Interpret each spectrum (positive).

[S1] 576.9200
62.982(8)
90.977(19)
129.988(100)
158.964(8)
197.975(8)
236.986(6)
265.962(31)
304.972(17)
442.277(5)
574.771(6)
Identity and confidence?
Likely inorganic or metal-containing ion. Eluted at 573 s.

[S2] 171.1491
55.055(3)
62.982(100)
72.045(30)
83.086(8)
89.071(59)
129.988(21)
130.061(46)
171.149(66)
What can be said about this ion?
Likely formula C9H18N2O ([M+H]+, ion C9H19N2O+). Much of the strong signal is not assigned to this ion. Eluted at 585 s.

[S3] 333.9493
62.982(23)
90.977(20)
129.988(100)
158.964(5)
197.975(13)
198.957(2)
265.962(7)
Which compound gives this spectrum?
Likely inorganic or metal-containing ion. Eluted at 591 s.

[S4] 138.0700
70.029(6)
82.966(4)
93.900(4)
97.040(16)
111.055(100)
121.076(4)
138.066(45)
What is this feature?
No confident formula. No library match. Eluted at 587 s.

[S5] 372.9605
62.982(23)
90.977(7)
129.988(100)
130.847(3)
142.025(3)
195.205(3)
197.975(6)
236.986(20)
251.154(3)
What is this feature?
Likely inorganic or metal-containing ion. Eluted at 573 s.

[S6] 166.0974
83.060(7) = C4H7N2+
120.081(7)
124.087(100) = C6H10N3+
125.071(3)
125.082(10)
125.090(3)
148.087(4)
166.097(30) = C8H12N3O+ precursor
Identity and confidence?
Likely formula C8H11N3O ([M+H]+, ion C8H12N3O+). Eluted at 589 s.
Ranked candidates for C8H11N3O [M+H]+: N-(2,5-dimethylpyrimidin-4-yl)acetamide, CC(=O)Nc1nc(C)ncc1C (in silico): 0.09 | CC(=O)Nc1cnc(C)nc1C (in silico): 0.04 | CC(=O)Nc1nc(C)cnc1C (in silico): 0.04 | other: 0.83

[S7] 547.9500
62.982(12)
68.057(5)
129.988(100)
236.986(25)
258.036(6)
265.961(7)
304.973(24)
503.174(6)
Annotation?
Likely inorganic or metal-containing ion. Eluted at 590 s.

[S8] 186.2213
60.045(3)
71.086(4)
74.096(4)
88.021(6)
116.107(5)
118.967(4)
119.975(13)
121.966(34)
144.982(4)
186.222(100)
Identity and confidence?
Ion formula probably C12H28N+. This scan alone may not settle the call. Eluted at 573 s.

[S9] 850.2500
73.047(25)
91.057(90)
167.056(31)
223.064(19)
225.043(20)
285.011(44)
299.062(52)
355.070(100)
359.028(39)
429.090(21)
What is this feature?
Likely siloxane background ion. Eluted at 580 s.

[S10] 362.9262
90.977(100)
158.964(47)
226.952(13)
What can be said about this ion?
Reads as salt cluster ion (C5H5O10Na6+). Eluted at 589 s.

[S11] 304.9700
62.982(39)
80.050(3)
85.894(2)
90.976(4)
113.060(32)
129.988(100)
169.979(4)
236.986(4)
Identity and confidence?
Likely inorganic or metal-containing ion. Eluted at 574 s.

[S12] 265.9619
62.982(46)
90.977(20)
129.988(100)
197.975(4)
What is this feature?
Likely inorganic or metal-containing ion. Eluted at 587 s.

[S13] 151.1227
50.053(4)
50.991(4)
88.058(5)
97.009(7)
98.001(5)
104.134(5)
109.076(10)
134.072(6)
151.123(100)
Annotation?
Likely formula C9H14N2 ([M+H]+, ion C9H15N2+). Eluted at 586 s.

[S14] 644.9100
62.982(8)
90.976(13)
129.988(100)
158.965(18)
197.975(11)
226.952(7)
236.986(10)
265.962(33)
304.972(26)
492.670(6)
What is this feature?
Likely inorganic or metal-containing ion. Eluted at 575 s.

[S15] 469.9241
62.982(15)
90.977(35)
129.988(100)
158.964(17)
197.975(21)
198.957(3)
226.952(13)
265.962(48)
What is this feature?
Likely inorganic or metal-containing ion. Eluted at 585 s.

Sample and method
Instrument: Q Exactive
Preparation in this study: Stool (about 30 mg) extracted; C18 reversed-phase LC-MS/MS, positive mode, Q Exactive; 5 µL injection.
Sample: run type: standard; method: C18 reversed-phase, positive mode, Q Exactive; material: standard mix
Study: SEED - Hyperbaric
Repository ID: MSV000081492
